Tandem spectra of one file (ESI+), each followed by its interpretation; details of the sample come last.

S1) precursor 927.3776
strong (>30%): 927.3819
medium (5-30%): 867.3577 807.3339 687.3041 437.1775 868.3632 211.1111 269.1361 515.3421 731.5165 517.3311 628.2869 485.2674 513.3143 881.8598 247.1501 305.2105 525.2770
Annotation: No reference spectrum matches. No formula scored well. Precursor loses C2H4O2 to 867.3577. RT = 4.0 min

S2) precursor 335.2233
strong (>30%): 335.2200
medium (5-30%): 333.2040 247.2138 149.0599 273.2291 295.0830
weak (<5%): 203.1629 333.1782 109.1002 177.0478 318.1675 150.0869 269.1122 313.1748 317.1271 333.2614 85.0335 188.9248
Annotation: Tentative composition C20H31O4+. A better scan would help confirm this. RT = 4.0 min

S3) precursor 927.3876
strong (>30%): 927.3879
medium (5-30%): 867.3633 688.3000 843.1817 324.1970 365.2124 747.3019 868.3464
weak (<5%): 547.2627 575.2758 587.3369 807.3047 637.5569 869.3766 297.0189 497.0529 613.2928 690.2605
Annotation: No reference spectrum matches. No formula scored well. Precursor loses C2H4O2 to 867.3633. RT = 4.0 min

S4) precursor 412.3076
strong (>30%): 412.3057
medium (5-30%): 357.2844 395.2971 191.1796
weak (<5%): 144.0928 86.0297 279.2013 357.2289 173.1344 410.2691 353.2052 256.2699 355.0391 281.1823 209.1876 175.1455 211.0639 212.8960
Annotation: Tentative composition C23H42NO5+. A better scan would help confirm this. RT = 4.1 min

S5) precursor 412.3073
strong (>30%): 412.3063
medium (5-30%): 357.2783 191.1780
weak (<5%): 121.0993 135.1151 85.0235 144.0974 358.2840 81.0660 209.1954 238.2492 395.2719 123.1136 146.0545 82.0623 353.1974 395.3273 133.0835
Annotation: Tentative composition C23H42NO5+. A better scan would help confirm this. RT = 4.1 min

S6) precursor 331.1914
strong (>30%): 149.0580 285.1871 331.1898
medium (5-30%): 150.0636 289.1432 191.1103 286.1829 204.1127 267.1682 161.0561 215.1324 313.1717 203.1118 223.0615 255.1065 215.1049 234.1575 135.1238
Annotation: Likely formula C20H26O4 ([M+H]+, ion C20H27O4+). RT = 4.2 min

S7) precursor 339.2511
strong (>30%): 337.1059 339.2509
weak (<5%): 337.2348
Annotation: Tentative composition C18H36NaO4+. A better scan would help confirm this. Much of the strong signal is not assigned to this ion. RT = 4.2 min

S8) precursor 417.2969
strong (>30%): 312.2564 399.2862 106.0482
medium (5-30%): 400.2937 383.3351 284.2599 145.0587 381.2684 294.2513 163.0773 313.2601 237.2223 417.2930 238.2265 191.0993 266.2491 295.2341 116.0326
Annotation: Likely formula C21H40N2O6 ([M+H]+, ion C21H41N2O6+). A better scan would help confirm this. (p = 0.92). RT = 4.3 min.
Ranked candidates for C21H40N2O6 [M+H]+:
  CCCCCCCCCCCCCC(O)CC(=O)NCC(=O)NC(CO)C(=O)O (in silico): 18%
  CC(C)CCCCCCCCCCC(O)CC(=O)NCC(=O)NC(CO)C(=O)O (in silico): 3%
  not listed: 79%
Fragment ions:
  106.0482 C3H8NO3+
  116.0326 C4H6NO3+
  145.0587 C5H9N2O3+
  237.2223 C16H29O+
  266.2491 C17H32NO+
  284.2599 C17H34NO2+
  295.2341 C17H31N2O2+
  399.2862 C21H39N2O5+ (loss of H2O)
  417.2930 precursor

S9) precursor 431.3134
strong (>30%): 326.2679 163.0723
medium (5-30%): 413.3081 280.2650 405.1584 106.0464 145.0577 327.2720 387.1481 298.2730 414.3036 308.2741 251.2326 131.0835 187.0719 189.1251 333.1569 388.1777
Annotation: Tentative composition C27H43O4+. A better scan would help confirm this. Much of the strong signal is not assigned to this ion. RT = 4.4 min

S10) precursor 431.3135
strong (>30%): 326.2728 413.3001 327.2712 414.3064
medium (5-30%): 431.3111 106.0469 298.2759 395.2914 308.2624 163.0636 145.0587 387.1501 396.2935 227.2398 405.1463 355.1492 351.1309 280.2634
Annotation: Ion formula C27H43O4+; adduct and structure open. A better scan would help confirm this. Much of the strong signal is not assigned to this ion. RT = 4.4 min

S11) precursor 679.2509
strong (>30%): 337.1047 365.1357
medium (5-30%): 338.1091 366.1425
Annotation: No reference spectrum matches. Ranked ion formulas (unconfirmed): C40H39O10+ 0.13. RT = 4.5 min

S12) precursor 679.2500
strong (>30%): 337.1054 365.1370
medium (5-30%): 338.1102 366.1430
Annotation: Tentative composition C38H40NaO10+. Another ion of the same compound would help confirm this. (p = 0.50). RT = 4.5 min

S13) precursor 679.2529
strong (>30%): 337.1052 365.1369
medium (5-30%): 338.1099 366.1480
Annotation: Tentative composition C38H40NaO10+. Another ion of the same compound would help confirm this. (p = 0.51). RT = 4.5 min

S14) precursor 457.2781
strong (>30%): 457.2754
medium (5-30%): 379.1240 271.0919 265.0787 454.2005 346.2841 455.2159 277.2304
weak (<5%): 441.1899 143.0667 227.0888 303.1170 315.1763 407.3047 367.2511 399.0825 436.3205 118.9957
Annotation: Tentative composition C22H42NaO8+. Another ion of the same compound would help confirm this. RT = 4.5 min

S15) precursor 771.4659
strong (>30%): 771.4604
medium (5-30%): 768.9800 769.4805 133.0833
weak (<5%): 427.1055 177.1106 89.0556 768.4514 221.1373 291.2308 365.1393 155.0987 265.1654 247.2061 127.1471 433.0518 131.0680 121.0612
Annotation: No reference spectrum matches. No formula scored well. Small ions: 127.1471 C9H19+. RT = 4.6 min

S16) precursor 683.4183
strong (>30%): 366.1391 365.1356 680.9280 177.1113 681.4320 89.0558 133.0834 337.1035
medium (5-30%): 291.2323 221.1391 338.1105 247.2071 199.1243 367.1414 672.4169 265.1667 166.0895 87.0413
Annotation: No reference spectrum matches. No formula scored well. RT = 4.6 min

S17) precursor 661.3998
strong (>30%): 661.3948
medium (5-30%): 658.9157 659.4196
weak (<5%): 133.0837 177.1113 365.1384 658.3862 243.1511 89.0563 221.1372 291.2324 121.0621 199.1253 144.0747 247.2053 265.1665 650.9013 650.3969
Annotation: Tentative composition C30H61O15+. RT = 4.6 min

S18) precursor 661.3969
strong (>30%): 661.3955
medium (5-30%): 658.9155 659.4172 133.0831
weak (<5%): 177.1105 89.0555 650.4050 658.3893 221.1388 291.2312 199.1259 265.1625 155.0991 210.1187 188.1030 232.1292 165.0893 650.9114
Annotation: Tentative composition C30H61O15+. RT = 4.6 min

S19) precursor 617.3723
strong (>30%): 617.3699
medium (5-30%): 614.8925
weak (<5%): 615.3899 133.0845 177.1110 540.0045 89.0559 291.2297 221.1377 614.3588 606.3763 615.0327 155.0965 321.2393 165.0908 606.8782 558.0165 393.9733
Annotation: Tentative composition C28H57O14+. A better scan would help confirm this. RT = 4.6 min

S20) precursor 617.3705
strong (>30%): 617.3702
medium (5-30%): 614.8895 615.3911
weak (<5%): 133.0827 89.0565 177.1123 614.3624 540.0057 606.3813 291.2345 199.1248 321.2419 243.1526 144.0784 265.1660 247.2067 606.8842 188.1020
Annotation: Tentative composition C28H57O14+. A better scan would help confirm this. RT = 4.6 min

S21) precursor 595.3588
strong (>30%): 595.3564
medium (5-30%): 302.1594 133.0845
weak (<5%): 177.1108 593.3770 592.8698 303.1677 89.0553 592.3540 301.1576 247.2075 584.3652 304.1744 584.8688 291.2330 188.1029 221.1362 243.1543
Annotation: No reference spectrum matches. No formula scored well. RT = 4.6 min

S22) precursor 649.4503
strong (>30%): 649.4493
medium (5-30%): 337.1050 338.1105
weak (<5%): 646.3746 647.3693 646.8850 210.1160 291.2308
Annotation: Tentative composition C32H66NaO11+. Another ion of the same compound would help confirm this. RT = 4.7 min

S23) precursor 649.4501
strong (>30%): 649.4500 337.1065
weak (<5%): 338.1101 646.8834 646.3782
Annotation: Tentative composition C32H66NaO11+. Another ion of the same compound would help confirm this. RT = 4.7 min

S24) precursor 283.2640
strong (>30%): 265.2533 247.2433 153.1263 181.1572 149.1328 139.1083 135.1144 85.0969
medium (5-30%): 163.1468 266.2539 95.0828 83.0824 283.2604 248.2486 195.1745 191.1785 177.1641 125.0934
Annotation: Likely formula C18H34O2 ([M+H]+, ion C18H35O2+). Likely class: Fatty Acyls. A better scan would help confirm this. (p = 0.71). RT = 4.8 min.
Fragment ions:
  149.1328 C11H17+
  153.1263 C10H17O+
  181.1572 C12H21O+
  195.1745 C13H23O+ (loss of C5H12O)
  247.2433 C18H31+ (loss of 2 H2O)
  265.2533 C18H33O+ (loss of H2O)
  283.2604 precursor

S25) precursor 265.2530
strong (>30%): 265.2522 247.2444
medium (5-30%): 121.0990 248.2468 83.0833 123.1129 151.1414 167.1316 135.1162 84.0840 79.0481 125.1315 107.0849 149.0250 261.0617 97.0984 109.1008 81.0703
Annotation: Ion formula C18H33O+; adduct and structure open. RT = 4.8 min

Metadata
Sample origin: Homo sapiens
MS platform: maXis
Sample: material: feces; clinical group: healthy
Data set: DrugMetabolism
